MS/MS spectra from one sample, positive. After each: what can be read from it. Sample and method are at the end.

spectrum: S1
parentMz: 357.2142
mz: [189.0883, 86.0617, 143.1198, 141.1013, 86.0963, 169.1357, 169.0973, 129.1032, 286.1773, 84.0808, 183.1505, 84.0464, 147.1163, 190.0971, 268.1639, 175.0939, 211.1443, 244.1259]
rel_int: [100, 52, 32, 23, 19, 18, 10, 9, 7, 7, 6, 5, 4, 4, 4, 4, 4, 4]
ann: ["C7H13N2O4+", null, null, null, "C5H12N+", null, "C8H13N2O2+", "C6H13N2O+", "C13H24N3O4+ loss of C3H5NO", "C5H10N+", "C10H19N2O+", null, null, null, null, null, null, null]
Annotation: C16H29N4O5+; most likely C16H28N4O5 as [M+H]+. No structure assigned. This scan alone may not settle the call. Retention 1.3 min.
Candidates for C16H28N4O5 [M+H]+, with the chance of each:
- Ile-Pro-Gln, CCC(C)C(N)C(=O)N1CCCC1C(=O)NC(CCC(N)=O)C(=O)O 0.28
- Leu-Pro-Gln, CC(C)CC(N)C(=O)N1CCCC1C(=O)NC(CCC(N)=O)C(=O)O 0.14
- not listed 0.58

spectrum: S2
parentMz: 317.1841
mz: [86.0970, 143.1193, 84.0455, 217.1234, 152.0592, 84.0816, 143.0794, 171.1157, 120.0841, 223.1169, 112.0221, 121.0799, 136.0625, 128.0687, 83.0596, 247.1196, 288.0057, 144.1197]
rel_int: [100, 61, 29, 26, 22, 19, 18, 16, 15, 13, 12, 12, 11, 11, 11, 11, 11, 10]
ann: ["C5H12N+", "C7H15N2O+", "C4H6NO+", null, "C7H8N2O2+•", "C5H10N+", null, null, null, null, null, null, null, null, null, "C12H15N4O2+ loss of CH10O3", null, null]
Annotation: Ion formula probably C13H25N4O5+. This scan alone may not settle the call. Retention 1.1 min.
Candidates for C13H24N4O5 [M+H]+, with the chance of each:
- Gly-Leu-Gln, CC(C)CC(NC(=O)CN)C(=O)NC(CCC(N)=O)C(=O)O 0.11
- Gly-Ile-Gln, CCC(C)C(NC(=O)CN)C(=O)NC(CCC(N)=O)C(=O)O 0.08
- not listed 0.81

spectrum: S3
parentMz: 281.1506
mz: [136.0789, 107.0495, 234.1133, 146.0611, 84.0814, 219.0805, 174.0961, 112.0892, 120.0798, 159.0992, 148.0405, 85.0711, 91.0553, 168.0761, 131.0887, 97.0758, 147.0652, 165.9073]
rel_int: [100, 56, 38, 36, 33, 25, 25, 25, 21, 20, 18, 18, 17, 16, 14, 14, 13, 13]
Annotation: Composition C14H21N2O4+; not identified further. This scan alone may not settle the call. Retention 1.4 min.

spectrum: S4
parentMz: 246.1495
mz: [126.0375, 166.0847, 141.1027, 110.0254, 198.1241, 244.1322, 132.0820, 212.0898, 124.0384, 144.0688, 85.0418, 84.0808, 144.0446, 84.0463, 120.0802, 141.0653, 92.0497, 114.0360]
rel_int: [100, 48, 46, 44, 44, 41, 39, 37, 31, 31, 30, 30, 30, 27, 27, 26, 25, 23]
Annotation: Ion formula probably C15H20NO2+. This scan alone may not settle the call. Some main peaks are unassigned, so the spectrum may be mixed. Retention 1.1 min.

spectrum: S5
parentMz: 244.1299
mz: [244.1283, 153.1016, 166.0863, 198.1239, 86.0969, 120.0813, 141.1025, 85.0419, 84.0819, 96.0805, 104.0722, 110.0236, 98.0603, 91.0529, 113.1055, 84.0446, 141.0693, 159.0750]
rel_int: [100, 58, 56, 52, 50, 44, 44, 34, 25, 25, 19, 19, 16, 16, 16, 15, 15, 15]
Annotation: By mass alone: 120.0813 C8H10N+, 110.0236 C5H4NO2+, 96.0805 C6H10N+, 86.0969 C5H12N+, 84.0819 C5H10N+, 84.0446 C4H6NO+. Retention 1.1 min.

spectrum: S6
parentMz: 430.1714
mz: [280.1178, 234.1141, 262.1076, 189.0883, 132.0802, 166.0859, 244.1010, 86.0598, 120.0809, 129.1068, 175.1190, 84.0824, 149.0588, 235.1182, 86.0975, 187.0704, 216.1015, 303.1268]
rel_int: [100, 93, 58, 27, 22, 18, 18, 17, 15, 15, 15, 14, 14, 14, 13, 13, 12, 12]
ann: ["C14H18NO5+", "C13H16NO3+", "C14H16NO4+", null, null, null, null, "C4H8NO+", "C8H10N+", null, null, null, null, null, "C5H12N+", null, null, null]
Annotation: C19H28NO10+; most likely C19H27NO10 as [M+H]+. No structure assigned. This scan alone may not settle the call. Retention 1.3 min.

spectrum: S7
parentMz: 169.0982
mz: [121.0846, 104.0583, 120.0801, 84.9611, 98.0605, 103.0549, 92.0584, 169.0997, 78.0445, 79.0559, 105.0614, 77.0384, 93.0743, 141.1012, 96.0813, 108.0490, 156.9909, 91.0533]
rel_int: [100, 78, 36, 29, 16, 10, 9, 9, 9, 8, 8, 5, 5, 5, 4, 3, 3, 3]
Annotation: Ion formula probably C8H13N2O2+. Some main peaks are unassigned, so the spectrum may be mixed. Retention 1.2 min.

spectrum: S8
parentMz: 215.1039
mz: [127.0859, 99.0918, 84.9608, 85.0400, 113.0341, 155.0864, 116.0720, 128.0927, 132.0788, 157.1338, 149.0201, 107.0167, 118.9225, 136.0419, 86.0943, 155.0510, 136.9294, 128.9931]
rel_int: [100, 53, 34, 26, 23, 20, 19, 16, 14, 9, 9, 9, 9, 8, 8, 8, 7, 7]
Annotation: Composition C9H15N2O4+; not identified further. This scan alone may not settle the call. Retention 1.4 min.

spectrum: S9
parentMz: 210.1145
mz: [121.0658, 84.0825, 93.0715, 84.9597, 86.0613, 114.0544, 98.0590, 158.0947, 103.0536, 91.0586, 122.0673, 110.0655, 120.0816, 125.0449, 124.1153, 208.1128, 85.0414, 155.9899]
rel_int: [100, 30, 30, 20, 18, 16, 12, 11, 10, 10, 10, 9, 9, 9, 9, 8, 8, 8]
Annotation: By mass alone: 121.0658 C8H9O+, 120.0816 C8H10N+, 86.0613 C4H8NO+. Retention 1.2 min.

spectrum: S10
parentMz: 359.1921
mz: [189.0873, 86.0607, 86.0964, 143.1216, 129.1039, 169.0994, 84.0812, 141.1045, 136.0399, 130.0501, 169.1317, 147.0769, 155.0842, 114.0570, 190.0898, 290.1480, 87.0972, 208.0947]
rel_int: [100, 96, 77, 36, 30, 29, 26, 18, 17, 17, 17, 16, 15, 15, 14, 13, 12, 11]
ann: ["C7H13N2O4+", "C4H8NO+", "C5H12N+", null, null, null, "C5H10N+", null, "C7H6NO2+", "C5H8NO3+", null, "C5H11N2O3+", null, null, null, null, null, "C6H14N3O5+"]
Annotation: Ion formula probably C15H27N4O6+. Retention 1.2 min.
Candidates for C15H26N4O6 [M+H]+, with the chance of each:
- CCC(C)C(NC(=O)CNC(=O)CNC(=O)C(C)NC(C)=O)C(=O)O (in silico) 0.09
- COC(=O)C(C)NC(=O)C(C)NC(=O)C(C)NC(=O)C(C)NC(C)=O 0.03
- not listed 0.88

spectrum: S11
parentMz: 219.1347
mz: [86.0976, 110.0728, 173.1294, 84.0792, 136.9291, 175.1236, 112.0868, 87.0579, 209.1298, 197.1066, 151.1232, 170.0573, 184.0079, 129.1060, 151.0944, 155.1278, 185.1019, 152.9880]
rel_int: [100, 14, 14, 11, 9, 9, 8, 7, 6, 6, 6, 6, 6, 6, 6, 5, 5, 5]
ann: ["C5H12N+", null, "C8H17N2O2+ loss of CH2O2", null, null, null, null, null, null, null, null, null, null, null, null, null, null, null]
Annotation: Ion formula probably C9H19N2O4+. Class: Carboxylic acids and derivatives. Retention 1.0 min.

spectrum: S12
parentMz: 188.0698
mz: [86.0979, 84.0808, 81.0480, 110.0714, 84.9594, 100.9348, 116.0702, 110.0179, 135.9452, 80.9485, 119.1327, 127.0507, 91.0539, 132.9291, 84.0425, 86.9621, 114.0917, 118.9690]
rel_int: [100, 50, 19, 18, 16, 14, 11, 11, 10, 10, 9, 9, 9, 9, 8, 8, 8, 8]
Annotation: Ion formula probably C11H10NO2+. Possibly formed in the source. Some main peaks are unassigned, so the spectrum may be mixed. Retention 1.1 min.

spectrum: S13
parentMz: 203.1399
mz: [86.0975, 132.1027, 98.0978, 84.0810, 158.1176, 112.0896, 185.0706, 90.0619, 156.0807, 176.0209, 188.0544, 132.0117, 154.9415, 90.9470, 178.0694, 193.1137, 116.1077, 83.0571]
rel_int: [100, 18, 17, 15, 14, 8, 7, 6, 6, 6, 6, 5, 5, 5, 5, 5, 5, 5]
ann: ["C5H12N+", "C6H14NO2+ loss of C3H5NO", "C6H12N+", "C5H10N+", "C8H16NO2+ loss of CH3NO", null, null, null, null, null, null, null, null, null, null, null, "C6H14NO+ loss of C3H5NO2", null]
Annotation: C9H19N2O3+; most likely C9H18N2O3 as [M+H]+. No structure assigned. Class: Carboxylic acids and derivatives. Retention 1.1 min.

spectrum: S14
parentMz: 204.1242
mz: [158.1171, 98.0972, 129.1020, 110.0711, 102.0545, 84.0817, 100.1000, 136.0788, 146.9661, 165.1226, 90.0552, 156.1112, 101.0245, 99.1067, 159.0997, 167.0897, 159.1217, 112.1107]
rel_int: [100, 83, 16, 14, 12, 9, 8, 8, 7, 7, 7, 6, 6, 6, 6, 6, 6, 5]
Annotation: Composition C9H18NO4+; not identified further. This scan alone may not settle the call. Retention 1.0 min.

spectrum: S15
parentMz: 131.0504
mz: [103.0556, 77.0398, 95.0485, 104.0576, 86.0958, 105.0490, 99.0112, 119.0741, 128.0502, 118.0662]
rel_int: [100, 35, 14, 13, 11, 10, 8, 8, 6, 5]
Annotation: Losses from the precursor: CO to 103.0556. By mass alone: 103.0556 C8H7+, 77.0398 C6H5+. Retention 1.1 min.

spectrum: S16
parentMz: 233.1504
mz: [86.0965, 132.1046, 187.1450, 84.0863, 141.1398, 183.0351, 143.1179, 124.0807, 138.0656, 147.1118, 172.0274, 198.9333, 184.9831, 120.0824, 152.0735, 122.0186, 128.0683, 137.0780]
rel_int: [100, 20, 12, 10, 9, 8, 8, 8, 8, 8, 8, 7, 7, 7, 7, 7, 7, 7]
ann: ["C5H12N+", null, "C9H19N2O2+ loss of CH2O2", null, "C8H17N2+ loss of C2H4O4", null, "C7H15N2O+ loss of C3H6O3", null, null, null, null, null, null, null, null, null, null, null]
Annotation: C10H21N2O4+; most likely C10H20N2O4 as [M+H]+. No structure assigned. Class: Carboxylic acids and derivatives. Retention 1.3 min.

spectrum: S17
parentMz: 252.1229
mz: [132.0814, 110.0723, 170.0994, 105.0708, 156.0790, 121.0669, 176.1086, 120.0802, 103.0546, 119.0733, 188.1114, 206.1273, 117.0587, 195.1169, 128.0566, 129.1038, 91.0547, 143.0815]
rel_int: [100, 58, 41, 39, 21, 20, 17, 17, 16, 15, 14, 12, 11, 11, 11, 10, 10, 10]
ann: ["C9H10N+", null, null, "C8H9+", null, null, "C11H14NO+ loss of C2H4O3", null, "C8H7+", "C8H9N+•", null, null, "C8H7N+•", null, null, null, "C7H7+", null]
Annotation: C13H18NO4+; most likely C13H17NO4 as [M+H]+. No structure assigned. Retention 1.3 min.

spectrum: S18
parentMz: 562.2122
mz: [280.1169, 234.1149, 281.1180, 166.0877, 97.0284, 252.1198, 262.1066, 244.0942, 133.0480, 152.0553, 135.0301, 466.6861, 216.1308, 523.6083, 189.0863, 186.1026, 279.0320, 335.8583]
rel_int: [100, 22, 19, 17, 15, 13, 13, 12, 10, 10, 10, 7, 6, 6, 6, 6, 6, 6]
ann: [null, "C13H16NO3+", null, "C9H12NO2+", "C5H5O2+", null, null, "C11H16O6+•", null, "C4H10NO5+", "C4H7O5+", null, null, null, null, null, null, null]
Annotation: Ion formula probably C24H36NO14+. This scan alone may not settle the call. Retention 1.3 min.

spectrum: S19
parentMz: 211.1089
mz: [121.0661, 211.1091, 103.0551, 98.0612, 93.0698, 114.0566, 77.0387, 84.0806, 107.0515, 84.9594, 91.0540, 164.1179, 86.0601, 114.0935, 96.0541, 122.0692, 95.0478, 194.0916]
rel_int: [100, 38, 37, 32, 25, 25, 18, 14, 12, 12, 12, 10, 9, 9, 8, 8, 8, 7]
ann: ["C8H9O+ loss of C2H6N2O2", "C10H15N2O3+ precursor", "C8H7+", "C5H8NO+", "C7H9+", null, "C6H5+", "C5H10N+", null, null, "C7H7+", null, "C4H8NO+", null, null, null, null, null]
Annotation: C10H15N2O3+; most likely C10H14N2O3 as [M+H]+. No structure assigned. This scan alone may not settle the call. Retention 1.2 min.

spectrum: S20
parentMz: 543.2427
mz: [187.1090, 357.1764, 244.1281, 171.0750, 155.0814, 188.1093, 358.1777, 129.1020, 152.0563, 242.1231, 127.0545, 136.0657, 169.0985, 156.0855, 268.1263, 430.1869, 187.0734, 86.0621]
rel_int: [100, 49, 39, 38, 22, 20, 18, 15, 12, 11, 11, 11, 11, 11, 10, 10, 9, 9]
ann: ["C8H15N2O3+", null, "C8H16N6O3+•", "C5H9N5O2+•", "C7H11N2O2+", null, null, "C6H13N2O+", "C4H10NO5+", null, "C10H7+", null, "C8H13N2O2+", null, "C7H18N5O6+", null, "C8H7N6+", null]
Annotation: C22H35N6O10+; most likely C22H34N6O10 as [M+H]+. No structure assigned. This scan alone may not settle the call. Retention 1.0 min.

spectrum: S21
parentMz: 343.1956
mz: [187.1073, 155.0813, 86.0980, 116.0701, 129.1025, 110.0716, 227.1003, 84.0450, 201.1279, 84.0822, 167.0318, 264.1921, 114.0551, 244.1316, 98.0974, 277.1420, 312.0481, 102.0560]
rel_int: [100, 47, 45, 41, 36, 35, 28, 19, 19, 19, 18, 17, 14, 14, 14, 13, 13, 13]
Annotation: Ion formula probably C15H27N4O5+. This scan alone may not settle the call. Retention 1.3 min.

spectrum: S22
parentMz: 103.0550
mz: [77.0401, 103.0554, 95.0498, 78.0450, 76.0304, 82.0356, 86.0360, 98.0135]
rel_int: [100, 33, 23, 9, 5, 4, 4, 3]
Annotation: Composition C8H7+; not identified further. This scan alone may not settle the call. Some main peaks are unassigned, so the spectrum may be mixed. Retention 1.1 min.

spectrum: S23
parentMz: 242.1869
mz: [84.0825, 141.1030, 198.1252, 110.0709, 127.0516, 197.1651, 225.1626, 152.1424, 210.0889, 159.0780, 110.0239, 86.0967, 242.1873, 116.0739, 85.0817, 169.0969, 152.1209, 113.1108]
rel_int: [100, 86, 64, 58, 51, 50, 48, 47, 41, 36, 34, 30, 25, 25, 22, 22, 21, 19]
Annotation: Ion formula probably C12H24N3O2+. This scan alone may not settle the call. Retention 1.2 min.

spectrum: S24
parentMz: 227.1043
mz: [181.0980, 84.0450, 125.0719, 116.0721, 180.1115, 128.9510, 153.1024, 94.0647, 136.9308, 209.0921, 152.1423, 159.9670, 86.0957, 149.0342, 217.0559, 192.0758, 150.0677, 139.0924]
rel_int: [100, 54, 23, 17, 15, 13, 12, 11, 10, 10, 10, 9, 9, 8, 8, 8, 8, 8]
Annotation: By mass alone: 125.0719 C6H9N2O+, 116.0721 C5H10NO2+, 94.0647 C6H8N+, 84.0450 C4H6NO+. Retention 1.4 min.

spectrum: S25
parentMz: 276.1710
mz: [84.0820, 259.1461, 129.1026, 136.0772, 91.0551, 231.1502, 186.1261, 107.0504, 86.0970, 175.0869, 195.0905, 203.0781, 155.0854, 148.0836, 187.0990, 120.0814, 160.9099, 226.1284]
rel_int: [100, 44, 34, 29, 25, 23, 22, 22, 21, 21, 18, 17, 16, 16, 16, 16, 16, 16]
ann: ["C5H10N+", "C15H19N2O2+ loss of NH3", "C6H13N2O+", "C8H10NO+", "C7H7+", "C14H19N2O+ loss of CH3NO", null, "C7H7O+", "C5H12N+", "C10H11N2O+", null, null, "C12H11+", null, "C12H13NO+•", "C8H10N+", null, null]
Annotation: Ion formula probably C15H22N3O2+. Retention 1.4 min.

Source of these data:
MS platform: maXis
Preparation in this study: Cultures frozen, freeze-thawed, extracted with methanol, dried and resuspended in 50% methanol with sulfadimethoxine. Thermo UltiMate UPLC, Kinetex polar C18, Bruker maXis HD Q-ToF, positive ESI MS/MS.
Sample metadata: method: polar C18 reverse phase, positive ESI, maXis Q-ToF; medium: fecal culture medium with bile salts; extract: methanol; time: 72 h anaerobic incubation; run type: medium control; strain: Clostridium sp. KLE 1755
Dataset: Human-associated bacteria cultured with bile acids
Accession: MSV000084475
